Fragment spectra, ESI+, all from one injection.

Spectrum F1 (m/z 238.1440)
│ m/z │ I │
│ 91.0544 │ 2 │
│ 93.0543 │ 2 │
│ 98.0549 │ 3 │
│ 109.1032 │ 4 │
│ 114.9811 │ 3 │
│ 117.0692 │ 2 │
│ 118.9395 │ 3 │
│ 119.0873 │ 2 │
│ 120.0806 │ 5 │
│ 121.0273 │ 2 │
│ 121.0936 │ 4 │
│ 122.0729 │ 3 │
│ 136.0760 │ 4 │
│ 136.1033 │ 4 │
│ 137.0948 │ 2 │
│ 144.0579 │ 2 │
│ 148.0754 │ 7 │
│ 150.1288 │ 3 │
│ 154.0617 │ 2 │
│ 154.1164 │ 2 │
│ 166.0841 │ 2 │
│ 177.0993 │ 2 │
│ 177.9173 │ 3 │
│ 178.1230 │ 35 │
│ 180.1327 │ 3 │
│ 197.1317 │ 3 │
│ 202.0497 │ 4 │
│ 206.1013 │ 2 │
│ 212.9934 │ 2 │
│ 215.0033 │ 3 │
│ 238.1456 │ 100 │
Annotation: Likely formula C13H19NO3 ([M+H]+, ion C13H20NO3+). RT 3.5 min.
Peak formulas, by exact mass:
238.1456 = precursor
178.1230 = C11H16NO+ (C2H4O2 lost)
150.1288 = C10H16N+ (C3H4O3 lost)
148.0754 = C9H10NO+ (C4H10O2 lost)
137.0948 = C9H13O+ (C4H7NO2 lost)
136.0760 = C8H10NO+ (C5H10O2 lost)
121.0273 = C7H5O2+ (C6H15NO lost)
120.0806 = C8H10N+ (C5H10O3 lost)
117.0692 = C9H9+ (C4H11NO3 lost)
93.0543 = C3H9O3+ (C10H11N lost)
91.0544 = C7H7+ (C6H13NO3 lost)

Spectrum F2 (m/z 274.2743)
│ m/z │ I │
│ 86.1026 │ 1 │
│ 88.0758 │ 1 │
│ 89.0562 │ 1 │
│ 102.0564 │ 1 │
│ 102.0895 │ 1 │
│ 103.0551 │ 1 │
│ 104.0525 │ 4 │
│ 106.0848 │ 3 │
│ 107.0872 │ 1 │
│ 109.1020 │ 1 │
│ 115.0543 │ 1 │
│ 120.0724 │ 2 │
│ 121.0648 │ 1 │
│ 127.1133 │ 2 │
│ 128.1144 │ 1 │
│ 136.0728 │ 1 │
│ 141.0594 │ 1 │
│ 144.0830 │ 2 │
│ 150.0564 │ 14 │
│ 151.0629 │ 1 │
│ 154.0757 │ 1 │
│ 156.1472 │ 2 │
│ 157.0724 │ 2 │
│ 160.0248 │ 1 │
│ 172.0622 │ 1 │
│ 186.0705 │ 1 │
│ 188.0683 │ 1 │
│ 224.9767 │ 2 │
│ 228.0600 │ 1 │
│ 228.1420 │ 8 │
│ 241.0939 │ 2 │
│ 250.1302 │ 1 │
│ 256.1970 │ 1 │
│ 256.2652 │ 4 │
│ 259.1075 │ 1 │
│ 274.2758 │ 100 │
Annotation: Tentative composition C16H36NO2+. RT 3.5 min.

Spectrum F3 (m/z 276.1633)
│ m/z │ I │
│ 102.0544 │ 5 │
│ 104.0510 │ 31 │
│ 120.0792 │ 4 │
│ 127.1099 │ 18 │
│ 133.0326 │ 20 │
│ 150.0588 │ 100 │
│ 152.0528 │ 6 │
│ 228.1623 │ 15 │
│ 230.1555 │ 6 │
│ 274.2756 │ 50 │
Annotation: [M+H]+ of C13H25NO3S, probably Met-C8:0, CCCCCCCC(=O)NC(CCSC)C(=O)O. RT 3.5 min.
Candidates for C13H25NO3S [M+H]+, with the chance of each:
Met-C8:0, CCCCCCCC(=O)NC(CCSC)C(=O)O 0.77
none of these 0.23
Peak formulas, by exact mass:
230.1555 = C12H24NOS+ (CH2O2 lost)
150.0588 = C5H12NO2S+ from *NC(CCSC)C(=O)O
133.0326 = C5H9O2S+ from *C(CCSC)C(=O)O
127.1099 = C8H15O+ from *C(=O)CCCCCCC
120.0792 = C8H10N+ (C5H16O3S lost)
104.0510 = C4H10NS+ (C9H16O3 lost)
102.0544 = C4H8NO2+ (C9H18OS lost)

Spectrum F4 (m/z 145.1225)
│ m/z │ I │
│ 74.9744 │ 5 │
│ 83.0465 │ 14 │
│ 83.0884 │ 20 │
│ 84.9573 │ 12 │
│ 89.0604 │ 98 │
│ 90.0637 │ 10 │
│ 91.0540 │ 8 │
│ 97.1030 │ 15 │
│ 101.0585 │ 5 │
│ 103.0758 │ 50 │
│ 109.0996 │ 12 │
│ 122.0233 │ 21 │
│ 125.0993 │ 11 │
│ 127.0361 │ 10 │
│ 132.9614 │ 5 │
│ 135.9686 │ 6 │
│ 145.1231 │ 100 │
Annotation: Likely formula C8H16O2 ([M+H]+, ion C8H17O2+). This scan alone may not settle the call. RT 3.5 min.
Candidates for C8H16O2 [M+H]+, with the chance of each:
octanoate, CCCCCCCC(=O)O 0.41
6-Methylheptanoic acid, CC(C)CCCCC(=O)O 0.08
Methyl heptanoate, CCCCCCC(=O)OC 0.05
2-Methylheptanoic acid, CCCCCC(C)C(=O)O 0.04
5-Methylheptanoic acid, CCC(C)CCCC(=O)O 0.04
none of these 0.38
Peak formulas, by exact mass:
145.1231 = precursor
109.0996 = C8H13+ (2 H2O lost)
103.0758 = C5H11O2+ (C3H6 lost)
101.0585 = C5H9O2+ (C3H8 lost)

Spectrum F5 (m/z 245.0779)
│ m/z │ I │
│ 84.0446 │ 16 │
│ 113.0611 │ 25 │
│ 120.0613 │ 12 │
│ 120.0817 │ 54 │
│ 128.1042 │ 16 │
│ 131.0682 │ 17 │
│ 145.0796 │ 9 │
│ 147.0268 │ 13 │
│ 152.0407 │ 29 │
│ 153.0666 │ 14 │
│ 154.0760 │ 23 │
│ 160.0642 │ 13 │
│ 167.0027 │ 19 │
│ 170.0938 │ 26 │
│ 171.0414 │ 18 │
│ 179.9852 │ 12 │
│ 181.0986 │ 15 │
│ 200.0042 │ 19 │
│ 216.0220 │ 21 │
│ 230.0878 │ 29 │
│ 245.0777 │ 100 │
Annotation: By mass alone: 113.0611 C6H9O2+, 84.0446 C4H6NO+. Commonly read as 84.0446 (glutamate or glutamine fragment), though other structures fit. RT 3.6 min.

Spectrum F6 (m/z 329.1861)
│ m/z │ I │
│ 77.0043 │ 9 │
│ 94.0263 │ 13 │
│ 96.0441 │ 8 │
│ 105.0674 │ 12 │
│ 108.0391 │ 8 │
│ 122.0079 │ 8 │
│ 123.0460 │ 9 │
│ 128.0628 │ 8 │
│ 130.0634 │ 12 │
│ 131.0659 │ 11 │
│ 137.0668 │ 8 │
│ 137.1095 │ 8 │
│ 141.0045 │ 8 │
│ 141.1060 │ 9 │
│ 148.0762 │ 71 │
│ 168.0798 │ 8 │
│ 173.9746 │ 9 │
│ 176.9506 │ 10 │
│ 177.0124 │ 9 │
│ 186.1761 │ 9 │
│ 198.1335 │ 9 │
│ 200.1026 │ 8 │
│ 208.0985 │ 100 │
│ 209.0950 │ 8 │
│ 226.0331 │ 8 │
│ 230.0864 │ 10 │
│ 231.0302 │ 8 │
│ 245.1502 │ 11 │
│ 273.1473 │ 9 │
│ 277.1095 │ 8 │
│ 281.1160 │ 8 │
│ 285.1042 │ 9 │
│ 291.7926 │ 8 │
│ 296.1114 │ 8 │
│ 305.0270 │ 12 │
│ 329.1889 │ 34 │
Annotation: Tentative composition C19H25N2O3+. RT 3.6 min.
Peak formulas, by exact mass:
329.1889 = precursor
273.1473 = C17H21O3+ (C2H4N2 lost)
209.0950 = C15H13O+ (C4H12N2O2 lost)
168.0798 = C12H10N+ (C7H15NO3 lost)
148.0762 = C9H10NO+ (C10H15NO2 lost)
130.0634 = C9H8N+ (C10H17NO3 lost)
96.0441 = C5H6NO+

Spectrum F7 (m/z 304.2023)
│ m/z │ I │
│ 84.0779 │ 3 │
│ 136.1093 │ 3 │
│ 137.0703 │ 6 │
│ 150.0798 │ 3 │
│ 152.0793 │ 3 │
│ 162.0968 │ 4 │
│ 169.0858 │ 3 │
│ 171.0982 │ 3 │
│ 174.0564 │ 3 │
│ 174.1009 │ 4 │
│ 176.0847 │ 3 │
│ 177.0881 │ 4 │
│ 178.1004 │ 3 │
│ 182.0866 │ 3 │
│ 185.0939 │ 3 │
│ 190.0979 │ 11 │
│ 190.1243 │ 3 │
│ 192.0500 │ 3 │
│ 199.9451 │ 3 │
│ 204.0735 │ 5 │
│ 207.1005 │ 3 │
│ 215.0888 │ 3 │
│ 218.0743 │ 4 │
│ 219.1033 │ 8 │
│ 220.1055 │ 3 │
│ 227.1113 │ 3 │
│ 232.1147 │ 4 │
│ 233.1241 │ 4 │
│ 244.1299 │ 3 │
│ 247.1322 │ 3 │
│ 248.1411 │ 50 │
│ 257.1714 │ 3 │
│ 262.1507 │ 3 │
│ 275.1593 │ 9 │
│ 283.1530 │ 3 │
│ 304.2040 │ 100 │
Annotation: Tentative composition C17H26N3O2+. This scan alone may not settle the call. RT 3.6 min.
Peak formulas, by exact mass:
304.2040 = precursor
248.1411 = C13H18N3O2+ (C4H8 lost)
190.1243 = C12H16NO+ (C5H10N2O lost)
190.0979 = C10H12N3O+ (C7H14O lost)
174.1009 = C10H12N3+ (C7H14O2 lost)
174.0564 = C10H8NO2+ (C7H18N2 lost)
137.0703 = C7H9N2O+ (C10H17NO lost)
136.1093 = C4H14N3O2+ (C13H12 lost)

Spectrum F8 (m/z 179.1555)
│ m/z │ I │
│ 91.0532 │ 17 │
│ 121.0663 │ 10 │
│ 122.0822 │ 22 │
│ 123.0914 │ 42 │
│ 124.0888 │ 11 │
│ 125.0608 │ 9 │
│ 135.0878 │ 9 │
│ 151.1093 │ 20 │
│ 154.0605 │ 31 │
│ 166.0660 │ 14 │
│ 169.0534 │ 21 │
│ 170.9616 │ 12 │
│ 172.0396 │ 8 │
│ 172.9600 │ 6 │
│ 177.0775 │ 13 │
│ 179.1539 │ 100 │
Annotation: Composition C11H19N2+; not identified further. This scan alone may not settle the call. RT 3.6 min.

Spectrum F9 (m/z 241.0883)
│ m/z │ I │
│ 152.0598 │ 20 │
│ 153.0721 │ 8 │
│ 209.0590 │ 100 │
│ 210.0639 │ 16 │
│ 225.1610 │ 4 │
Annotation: Likely formula C15H12O3 ([M+H]+, ion C15H13O3+). This scan alone may not settle the call. RT 3.7 min.
Candidates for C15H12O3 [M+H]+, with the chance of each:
Methyl 2-benzoylbenzoate, COC(=O)c1ccccc1C(=O)c1ccccc1 0.32
none of these 0.68
Peak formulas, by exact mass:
209.0590 = C14H9O2+ (CH4O lost)

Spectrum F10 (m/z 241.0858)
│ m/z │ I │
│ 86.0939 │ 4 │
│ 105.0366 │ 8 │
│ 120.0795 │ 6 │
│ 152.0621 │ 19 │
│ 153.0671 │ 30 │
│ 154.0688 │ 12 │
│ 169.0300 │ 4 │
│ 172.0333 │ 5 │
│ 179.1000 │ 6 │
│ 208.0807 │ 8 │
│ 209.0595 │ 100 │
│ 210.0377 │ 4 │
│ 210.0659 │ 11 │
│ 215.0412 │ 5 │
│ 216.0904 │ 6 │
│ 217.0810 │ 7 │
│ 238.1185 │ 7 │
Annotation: Likely formula C15H12O3 ([M+H]+, ion C15H13O3+). This scan alone may not settle the call. RT 3.7 min.
Candidates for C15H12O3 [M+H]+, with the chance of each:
Methyl 2-benzoylbenzoate, COC(=O)c1ccccc1C(=O)c1ccccc1 0.31
methyl 2H-benzo[f]isochromene-7-carboxylate, COC(=O)c1cccc2c3c(ccc12)=COCC=3 0.07
none of these 0.62
Peak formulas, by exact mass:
209.0595 = C14H9O2+ (CH4O lost)

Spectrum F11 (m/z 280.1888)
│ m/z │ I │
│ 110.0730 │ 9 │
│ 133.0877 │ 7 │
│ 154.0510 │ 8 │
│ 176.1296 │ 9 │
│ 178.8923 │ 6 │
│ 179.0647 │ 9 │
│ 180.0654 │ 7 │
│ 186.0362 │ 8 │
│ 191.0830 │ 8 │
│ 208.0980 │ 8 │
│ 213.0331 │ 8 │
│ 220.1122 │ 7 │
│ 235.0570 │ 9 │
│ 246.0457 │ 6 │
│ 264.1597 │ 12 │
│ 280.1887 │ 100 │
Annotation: Composition C14H27NNaO3+; not identified further. Another ion of the same compound would help confirm this. RT 3.8 min.

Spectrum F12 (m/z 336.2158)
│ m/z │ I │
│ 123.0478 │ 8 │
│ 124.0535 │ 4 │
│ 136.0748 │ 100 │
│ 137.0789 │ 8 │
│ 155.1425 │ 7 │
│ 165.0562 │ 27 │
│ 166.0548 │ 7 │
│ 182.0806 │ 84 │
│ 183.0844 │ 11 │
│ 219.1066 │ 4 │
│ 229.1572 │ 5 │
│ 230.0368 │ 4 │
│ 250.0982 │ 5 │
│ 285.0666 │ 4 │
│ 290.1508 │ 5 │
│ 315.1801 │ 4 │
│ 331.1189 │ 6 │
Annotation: [M+H]+ of C19H29NO4, probably C10:0 N-Acyl Tyrosine, CCCCCCCCCC(=O)NC(Cc1ccc(O)cc1)C(=O)O. RT 3.8 min.
Candidates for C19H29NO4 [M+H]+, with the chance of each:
C10:0 N-Acyl Tyrosine, CCCCCCCCCC(=O)NC(Cc1ccc(O)cc1)C(=O)O 0.72
none of these 0.28
Peak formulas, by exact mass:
229.1572 = C16H21O+ (C3H9NO3 lost)
182.0806 = C9H12NO3+ from *NC(Cc1ccc(O)cc1)C(=O)O
155.1425 = C10H19O+ from *C(=O)CCCCCCCCC
136.0748 = C8H10NO+ tyrosine immonium

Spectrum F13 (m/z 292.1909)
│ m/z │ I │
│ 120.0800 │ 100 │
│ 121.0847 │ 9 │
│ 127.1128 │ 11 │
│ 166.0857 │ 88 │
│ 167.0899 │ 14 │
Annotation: [M+H]+ of C17H25NO3; best candidate, uncertain: Phe-C8:0, CCCCCCCC(=O)NC(Cc1ccccc1)C(=O)O. RT 3.8 min.
Candidates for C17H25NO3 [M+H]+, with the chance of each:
Phe-C8:0, CCCCCCCC(=O)NC(Cc1ccccc1)C(=O)O 0.70
none of these 0.30
Peak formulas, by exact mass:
166.0857 = C9H12NO2+ (C8H14O lost)
127.1128 = C8H15O+ (C9H11NO2 lost)
120.0800 = C8H10N+ (C9H16O3 lost)

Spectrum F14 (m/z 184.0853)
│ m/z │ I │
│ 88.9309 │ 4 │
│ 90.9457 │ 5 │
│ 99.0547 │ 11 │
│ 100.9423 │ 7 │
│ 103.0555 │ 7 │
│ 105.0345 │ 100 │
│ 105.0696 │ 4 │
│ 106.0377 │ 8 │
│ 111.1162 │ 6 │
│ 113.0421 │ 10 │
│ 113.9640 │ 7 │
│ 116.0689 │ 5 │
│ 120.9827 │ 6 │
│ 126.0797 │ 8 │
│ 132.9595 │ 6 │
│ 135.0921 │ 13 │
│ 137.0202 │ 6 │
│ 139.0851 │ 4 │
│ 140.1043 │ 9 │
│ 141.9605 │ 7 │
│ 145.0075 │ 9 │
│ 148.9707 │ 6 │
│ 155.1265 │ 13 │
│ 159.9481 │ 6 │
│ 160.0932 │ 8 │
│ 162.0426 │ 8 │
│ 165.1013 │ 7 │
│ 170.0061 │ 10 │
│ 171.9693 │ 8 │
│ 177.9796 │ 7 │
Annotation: Tentative composition C13H11O+. The selected precursor is its M+1 isotope peak. RT 3.9 min.

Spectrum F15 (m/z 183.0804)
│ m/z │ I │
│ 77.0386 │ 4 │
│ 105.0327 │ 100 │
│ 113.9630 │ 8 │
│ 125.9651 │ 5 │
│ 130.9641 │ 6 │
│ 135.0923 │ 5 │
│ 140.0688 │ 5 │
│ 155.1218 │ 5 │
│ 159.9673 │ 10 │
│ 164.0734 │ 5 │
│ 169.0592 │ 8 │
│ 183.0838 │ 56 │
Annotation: Ranked ion formulas (unconfirmed): C13H11O+, score 0.27. Losses from the precursor: C6H6 to 105.0327. RT 3.9 min.

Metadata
Source given for the study: Escherichia coli
MS platform: maXis 4G
Material: culture supernatant
Medium: tryptic soy broth
Extract: solid-phase extraction, methanol eluate
Project: AMG Bloom Attack
Keywords: bacteria, cultures, bloom
Accession: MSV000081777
